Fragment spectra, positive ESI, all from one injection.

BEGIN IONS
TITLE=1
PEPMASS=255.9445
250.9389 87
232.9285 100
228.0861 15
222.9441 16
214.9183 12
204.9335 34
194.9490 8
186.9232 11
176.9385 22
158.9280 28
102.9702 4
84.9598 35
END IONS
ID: Reads as inorganic or metal-containing ion. It comes off at 631 s. Collision energy 30.

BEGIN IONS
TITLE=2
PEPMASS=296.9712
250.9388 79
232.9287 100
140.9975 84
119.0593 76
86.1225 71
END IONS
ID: Reads as inorganic or metal-containing ion. This scan alone may not settle the call. It comes off at 634 s. Collision energy 30.

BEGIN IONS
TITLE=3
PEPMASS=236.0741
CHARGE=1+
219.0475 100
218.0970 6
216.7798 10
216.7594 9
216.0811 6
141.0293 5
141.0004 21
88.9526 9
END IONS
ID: Likely Diphenylsulfone, O=S(=O)(c1ccccc1)c1ccccc1 (C12H10O2S, [M+NH4]+). This scan alone may not settle the call. It comes off at 634 s. Collision energy 30.
Peaks: 141.0004 C6H5O2S+ from *S(=O)(=O)c1ccccc1; 219.0475 C12H11O2S+ (NH3 lost)
Possible structures for C12H10O2S [M+NH4]+ (probability): Diphenylsulfone, O=S(=O)(c1ccccc1)c1ccccc1: 0.77; none of these: 0.23

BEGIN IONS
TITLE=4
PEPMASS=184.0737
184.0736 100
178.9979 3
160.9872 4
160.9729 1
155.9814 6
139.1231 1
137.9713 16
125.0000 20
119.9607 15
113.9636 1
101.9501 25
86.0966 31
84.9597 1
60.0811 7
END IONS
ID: Phosphocholine, C[N+](C)(C)CCOP(=O)([O-])O; C5H15NO4P, [M]+. No standard was run. It comes off at 634 s. Collision energy 30.

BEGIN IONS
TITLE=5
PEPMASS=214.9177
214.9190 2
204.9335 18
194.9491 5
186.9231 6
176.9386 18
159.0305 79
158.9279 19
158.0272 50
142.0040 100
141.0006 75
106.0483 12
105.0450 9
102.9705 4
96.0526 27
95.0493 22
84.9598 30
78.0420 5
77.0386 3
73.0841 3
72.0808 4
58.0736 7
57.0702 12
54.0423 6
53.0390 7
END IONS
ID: Reads as inorganic or metal-containing ion. This scan alone may not settle the call. The spectrum may be mixed. It comes off at 633 s. Collision energy 30.

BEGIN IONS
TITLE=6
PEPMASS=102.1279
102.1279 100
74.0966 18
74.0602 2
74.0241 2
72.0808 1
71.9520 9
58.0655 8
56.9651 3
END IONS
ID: Likely formula C6H15N ([M+H]+, ion C6H16N+). Likely class: Organonitrogen compounds. It comes off at 632 s. Collision energy 30.
Peaks: 58.0655 C3H8N+ (C3H8 lost); 72.0808 C4H10N+ (C2H6 lost); 74.0966 C4H12N+ (C2H4 lost); 102.1279 C6H16N+ precursor
Possible structures for C6H15N [M+H]+ (probability): Triethylamine, CCN(CC)CC: 0.43; none of these: 0.57

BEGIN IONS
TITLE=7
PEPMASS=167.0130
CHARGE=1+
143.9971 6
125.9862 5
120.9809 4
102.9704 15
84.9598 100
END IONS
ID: Reads as inorganic or metal-containing ion. It comes off at 632 s. Collision energy 30.

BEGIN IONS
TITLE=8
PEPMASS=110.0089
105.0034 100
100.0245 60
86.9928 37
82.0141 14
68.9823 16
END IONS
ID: Reads as magnesium adduct ion (MgC3H4NO2+). It comes off at 633 s. Collision energy 30.

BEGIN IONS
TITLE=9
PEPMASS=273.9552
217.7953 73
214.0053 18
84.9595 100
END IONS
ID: Reads as inorganic or metal-containing ion. This scan alone may not settle the call. It comes off at 634 s. Collision energy 30.

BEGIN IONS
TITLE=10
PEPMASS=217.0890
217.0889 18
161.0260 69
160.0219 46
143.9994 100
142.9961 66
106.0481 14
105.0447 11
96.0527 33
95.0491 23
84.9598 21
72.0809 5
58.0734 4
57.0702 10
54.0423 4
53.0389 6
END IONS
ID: Reads as magnesium adduct ion (MgC4H16N3O4Na+). It comes off at 632 s. Collision energy 30.

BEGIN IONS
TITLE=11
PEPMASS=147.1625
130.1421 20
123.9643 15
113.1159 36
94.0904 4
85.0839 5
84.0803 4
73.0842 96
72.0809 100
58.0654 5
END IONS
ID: Low-mass fragments fit 72.0809 C4H10N+, 58.0654 C3H8N+. The spectrum may be mixed. It comes off at 633 s. Collision energy 30.

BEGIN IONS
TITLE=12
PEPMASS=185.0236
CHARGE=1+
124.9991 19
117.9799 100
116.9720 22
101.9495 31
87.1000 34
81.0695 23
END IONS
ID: Reads as inorganic or metal-containing ion. It comes off at 633 s. Collision energy 30.

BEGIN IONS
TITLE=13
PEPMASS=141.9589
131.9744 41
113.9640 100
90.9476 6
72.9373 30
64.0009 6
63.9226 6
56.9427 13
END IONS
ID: Reads as inorganic or metal-containing ion. It comes off at 634 s. Collision energy 30.

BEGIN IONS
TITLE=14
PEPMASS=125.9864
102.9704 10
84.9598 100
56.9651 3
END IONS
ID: Reads as calcium adduct ion (CaC3H4NO2+). It comes off at 633 s. Collision energy 30.

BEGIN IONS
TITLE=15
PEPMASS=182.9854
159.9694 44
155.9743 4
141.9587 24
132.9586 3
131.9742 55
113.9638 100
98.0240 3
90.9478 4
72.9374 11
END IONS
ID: Reads as inorganic or metal-containing ion. It comes off at 634 s. Collision energy 30.

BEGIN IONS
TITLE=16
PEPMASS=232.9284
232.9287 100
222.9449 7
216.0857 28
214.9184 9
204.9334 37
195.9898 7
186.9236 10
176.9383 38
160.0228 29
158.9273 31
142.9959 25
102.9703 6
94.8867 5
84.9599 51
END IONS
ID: Reads as inorganic or metal-containing ion. It comes off at 634 s. Collision energy 30.

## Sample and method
Species: Arabidopsis thaliana
Instrument: Thermo Q Exactive HF hybrid Orbitrap
Method: HILIC amide, positive mode
Material: plant tissue
Study: Arabidopsis Nit1 knockout metabolomics
Accession: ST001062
